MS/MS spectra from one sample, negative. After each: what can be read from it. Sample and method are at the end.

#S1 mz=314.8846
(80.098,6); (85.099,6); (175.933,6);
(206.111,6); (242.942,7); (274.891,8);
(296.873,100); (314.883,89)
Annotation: Reads as inorganic or metal-containing ion. Retention time: 15.3 min. CE 35.

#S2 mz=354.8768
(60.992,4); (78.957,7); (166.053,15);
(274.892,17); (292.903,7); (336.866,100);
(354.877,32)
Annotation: Reads as inorganic or metal-containing ion. Retention time: 15.3 min. CE 35.

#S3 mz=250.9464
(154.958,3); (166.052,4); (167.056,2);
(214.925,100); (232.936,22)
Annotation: Reads as inorganic or metal-containing ion. Retention time: 15.4 min. CE 35.

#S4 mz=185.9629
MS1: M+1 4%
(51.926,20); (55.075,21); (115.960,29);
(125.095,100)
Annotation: Reads as inorganic or metal-containing ion. This scan alone may not settle the call. Retention time: 15.4 min. CE 35.

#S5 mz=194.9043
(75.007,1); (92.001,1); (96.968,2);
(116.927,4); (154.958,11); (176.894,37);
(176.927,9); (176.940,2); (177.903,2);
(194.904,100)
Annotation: Reads as inorganic or metal-containing ion. Retention time: 15.4 min. CE 35.

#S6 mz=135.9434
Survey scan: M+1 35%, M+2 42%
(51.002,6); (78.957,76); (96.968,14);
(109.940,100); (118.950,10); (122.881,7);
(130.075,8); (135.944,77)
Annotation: Reads as inorganic or metal-containing ion. Retention time: 15.4 min. CE 35.

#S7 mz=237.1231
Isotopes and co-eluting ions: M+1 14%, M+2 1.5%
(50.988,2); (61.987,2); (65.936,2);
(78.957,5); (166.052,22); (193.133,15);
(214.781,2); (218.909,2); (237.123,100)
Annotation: Tentative composition C12H17N2O3-. This scan alone may not settle the call. Retention time: 15.6 min. CE 35.

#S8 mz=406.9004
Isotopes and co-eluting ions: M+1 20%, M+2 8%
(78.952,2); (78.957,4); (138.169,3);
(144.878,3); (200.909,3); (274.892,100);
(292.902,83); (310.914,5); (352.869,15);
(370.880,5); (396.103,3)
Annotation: Reads as inorganic or metal-containing ion. Retention time: 15.6 min. CE 35.

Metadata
Species: Mus musculus
Instrument: Thermo Q Exactive Orbitrap
Preparation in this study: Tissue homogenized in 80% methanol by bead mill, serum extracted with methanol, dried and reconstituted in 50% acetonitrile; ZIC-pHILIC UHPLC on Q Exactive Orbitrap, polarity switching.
Run details: time: embryonic day 15; treatment: 13C-glucose infusion of dam for 3 hours; health: normal pregnancy (euglycemic); genotype: wild type dam; material: fetal brain
Project: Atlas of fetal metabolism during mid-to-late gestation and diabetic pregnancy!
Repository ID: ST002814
